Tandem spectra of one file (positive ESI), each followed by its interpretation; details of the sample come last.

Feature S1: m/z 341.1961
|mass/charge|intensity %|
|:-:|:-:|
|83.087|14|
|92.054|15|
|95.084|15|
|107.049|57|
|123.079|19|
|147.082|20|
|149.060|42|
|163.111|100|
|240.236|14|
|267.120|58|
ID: Tentative composition C18H29O6+. Retention time: 5.9 min.

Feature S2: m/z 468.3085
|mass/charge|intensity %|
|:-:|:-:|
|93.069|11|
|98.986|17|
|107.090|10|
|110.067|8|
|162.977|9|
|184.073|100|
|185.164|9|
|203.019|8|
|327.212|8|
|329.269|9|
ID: Tentative composition C22H47NO7P+. Class: Glycerophospholipids. Retention time: 6.1 min.

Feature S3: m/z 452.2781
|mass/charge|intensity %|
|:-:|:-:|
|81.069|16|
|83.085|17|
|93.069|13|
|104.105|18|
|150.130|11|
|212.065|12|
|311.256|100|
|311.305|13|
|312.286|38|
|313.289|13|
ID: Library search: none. Formula: undetermined. By mass alone: 93.069 C7H9+, 83.085 C6H11+. Retention time: 6.2 min.

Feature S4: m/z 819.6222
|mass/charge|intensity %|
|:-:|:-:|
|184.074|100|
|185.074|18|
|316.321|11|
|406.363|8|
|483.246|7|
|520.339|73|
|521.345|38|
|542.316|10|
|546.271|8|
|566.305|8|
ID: A weak lead: PC 36:2;O, C44H84NO9P, [M+NH4]+. Retention time: 6.6 min.

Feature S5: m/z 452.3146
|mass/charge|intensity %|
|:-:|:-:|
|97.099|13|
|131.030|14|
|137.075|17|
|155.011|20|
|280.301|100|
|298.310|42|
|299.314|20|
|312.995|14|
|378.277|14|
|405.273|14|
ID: Tentative composition C22H47NO6P+. Retention time: 7.2 min.

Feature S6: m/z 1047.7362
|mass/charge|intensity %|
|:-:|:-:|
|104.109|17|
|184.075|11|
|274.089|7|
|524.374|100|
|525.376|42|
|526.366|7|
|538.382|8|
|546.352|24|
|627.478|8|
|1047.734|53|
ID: Tentative composition C52H109N2O14P2+. This ion alone may not settle the call. Much of the strong signal is not assigned to this ion. Retention time: 7.5 min.

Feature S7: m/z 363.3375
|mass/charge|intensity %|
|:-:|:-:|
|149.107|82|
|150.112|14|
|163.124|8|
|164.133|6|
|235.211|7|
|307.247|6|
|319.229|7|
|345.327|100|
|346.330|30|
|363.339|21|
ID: Tentative composition C23H43N2O+. Retention time: 7.5 min.

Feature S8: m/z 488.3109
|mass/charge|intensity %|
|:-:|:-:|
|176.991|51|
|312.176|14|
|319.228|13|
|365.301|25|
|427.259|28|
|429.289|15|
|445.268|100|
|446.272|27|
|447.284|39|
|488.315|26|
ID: A weak lead: LPE O-18:1, C23H48NO6P, [M+Na]+. Retention time: 7.6 min.

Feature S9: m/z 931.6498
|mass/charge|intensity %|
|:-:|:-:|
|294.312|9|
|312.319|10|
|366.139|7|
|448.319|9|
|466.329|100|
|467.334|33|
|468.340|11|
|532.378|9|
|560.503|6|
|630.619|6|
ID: A weak lead: LPE O-18:1, C23H48NO6P, [2M+H]+. This ion alone may not settle the call. Retention time: 7.7 min.

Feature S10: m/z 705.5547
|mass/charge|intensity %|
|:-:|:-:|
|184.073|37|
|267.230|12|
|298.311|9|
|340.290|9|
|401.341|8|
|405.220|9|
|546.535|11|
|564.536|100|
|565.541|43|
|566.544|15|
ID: Tentative composition C38H78N2O7P+. Retention time: 7.7 min.

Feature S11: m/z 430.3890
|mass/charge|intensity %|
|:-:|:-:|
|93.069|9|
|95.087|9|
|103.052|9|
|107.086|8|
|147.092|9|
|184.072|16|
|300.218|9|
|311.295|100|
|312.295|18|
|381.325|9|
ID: Tentative composition C25H52NO4+. Retention time: 8.1 min.

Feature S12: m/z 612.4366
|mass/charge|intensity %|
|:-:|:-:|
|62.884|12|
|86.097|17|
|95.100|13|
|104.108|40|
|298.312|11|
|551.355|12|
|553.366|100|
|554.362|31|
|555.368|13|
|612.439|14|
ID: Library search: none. Formula: undetermined. By mass alone: 104.108 C5H14NO+, 86.097 C5H12N+. Possible markers: 104.108 (choline), 86.097 (leucine or isoleucine immonium). Retention time: 8.8 min.

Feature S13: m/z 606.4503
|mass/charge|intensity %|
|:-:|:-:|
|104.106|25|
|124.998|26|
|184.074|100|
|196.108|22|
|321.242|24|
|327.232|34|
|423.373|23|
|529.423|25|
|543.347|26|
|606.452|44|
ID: Likely formula C32H64NO7P ([M+H]+, ion C32H65NO7P+). Retention time: 9.2 min.

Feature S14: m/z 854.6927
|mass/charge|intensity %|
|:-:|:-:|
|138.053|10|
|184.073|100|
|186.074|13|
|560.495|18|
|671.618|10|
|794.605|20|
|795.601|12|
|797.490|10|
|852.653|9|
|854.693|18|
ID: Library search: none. Formula: undetermined. Retention time: 9.2 min.

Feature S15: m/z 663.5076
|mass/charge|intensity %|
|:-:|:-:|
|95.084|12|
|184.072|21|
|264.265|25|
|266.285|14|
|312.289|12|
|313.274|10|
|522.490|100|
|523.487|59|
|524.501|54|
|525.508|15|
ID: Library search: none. Formula: undetermined. Losses from the precursor: C2H8NO4P to 522.490. Retention time: 9.6 min.

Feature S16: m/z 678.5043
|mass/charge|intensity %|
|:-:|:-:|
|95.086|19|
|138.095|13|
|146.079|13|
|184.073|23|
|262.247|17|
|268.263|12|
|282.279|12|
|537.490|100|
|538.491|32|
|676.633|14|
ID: Tentative composition C36H73NO8P+. Retention time: 9.8 min.

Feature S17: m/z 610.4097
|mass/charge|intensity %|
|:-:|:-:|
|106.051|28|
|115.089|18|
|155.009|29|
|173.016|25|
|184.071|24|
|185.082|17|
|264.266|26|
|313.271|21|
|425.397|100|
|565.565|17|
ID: Tentative composition C30H61NO9P+. Retention time: 10.3 min.

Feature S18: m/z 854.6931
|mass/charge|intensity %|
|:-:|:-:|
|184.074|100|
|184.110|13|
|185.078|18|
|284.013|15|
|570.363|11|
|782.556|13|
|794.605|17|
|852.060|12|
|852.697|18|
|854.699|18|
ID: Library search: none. Formula: undetermined. Retention time: 10.3 min.

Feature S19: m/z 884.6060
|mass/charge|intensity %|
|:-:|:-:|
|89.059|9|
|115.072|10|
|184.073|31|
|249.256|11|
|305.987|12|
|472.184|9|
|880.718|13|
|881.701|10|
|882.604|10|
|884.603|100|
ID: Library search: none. Formula: undetermined. By mass alone: 89.059 C4H9O2+. Possible markers: 89.059 (polyethylene glycol unit). Retention time: 10.7 min.

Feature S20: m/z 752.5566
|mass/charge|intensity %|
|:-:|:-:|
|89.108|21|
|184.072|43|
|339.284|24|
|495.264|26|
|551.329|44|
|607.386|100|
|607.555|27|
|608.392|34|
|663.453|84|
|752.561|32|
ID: Tentative composition C41H80NNaO7P+. This ion alone may not settle the call. Retention time: 11.6 min.

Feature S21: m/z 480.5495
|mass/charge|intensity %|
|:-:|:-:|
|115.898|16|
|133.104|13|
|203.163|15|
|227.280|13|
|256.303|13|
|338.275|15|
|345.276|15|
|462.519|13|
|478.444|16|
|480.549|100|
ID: Tentative composition C33H70N+. A better scan would help confirm this. Much of the strong signal is not assigned to this ion. Retention time: 11.6 min.

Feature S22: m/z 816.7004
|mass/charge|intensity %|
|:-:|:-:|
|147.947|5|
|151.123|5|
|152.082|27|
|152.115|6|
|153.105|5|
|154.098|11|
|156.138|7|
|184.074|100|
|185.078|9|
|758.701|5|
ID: A weak lead: SM 42:1;O2, C47H95N2O6P, [M+H]+. What was isolated is the M+1 isotope of that ion. Retention time: 11.8 min.

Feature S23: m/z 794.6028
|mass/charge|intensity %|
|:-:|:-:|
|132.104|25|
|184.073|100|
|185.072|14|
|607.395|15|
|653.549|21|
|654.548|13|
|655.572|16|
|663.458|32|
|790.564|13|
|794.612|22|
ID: Tentative composition C44H86NNaO7P+. This ion alone may not settle the call. Retention time: 12.1 min.

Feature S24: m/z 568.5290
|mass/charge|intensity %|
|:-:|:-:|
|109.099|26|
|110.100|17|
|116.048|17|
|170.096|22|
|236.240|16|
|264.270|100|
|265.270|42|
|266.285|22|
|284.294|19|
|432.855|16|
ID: Tentative composition C35H70NO4+. Much of the strong signal is not assigned to this ion. Retention time: 12.3 min.

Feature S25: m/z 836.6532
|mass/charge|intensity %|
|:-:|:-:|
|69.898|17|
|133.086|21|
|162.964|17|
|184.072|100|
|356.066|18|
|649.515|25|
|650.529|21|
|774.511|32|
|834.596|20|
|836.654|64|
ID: Tentative composition C49H91NO7P+. Retention time: 12.8 min.

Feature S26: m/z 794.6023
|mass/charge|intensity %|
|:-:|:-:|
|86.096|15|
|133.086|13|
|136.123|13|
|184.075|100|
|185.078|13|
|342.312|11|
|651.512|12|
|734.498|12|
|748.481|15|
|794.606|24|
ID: Tentative composition C44H86NNaO7P+. Class: Glycerophospholipids. This ion alone may not settle the call. Retention time: 13.0 min.

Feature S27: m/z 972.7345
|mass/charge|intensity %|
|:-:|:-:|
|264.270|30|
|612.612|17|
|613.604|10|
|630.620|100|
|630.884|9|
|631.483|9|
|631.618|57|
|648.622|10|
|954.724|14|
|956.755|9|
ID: Likely the lipid Hex2Cer 42:2;O2 (C54H101NO13, [M+H]+). Retention time: 13.1 min.

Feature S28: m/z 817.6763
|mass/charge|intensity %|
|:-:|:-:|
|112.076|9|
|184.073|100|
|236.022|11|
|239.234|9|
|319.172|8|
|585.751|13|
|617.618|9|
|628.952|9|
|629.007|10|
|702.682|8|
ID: Likely the lipid PC O-38:2 (C46H90NO7P, [M+NH4]+). A better scan would help confirm this. Retention time: 13.5 min.

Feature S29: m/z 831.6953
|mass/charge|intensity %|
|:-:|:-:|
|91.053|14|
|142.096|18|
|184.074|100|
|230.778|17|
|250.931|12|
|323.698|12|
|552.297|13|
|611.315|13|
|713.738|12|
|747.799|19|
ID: A weak lead: SM 42:0;O4, C47H97N2O8P, [M+H-H2O]+. Much of the strong signal is not assigned to this ion. Retention time: 13.5 min.

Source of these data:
Organism or sample type: Homo sapiens sputum microbiota
Mass spectrometer: maXis
Study design: Co-cultures of cystic fibrosis sputum samples with fermented food samples were grown in the WinCF system. Designs include fermented foods alone, sputum alone, sputum with food, and fermented foods at varying pH.
Sample metadata: treatment: sputum alone (no food); material: cystic fibrosis sputum
Data set: CF Sputum vs. Food
Keywords: sputum
Repository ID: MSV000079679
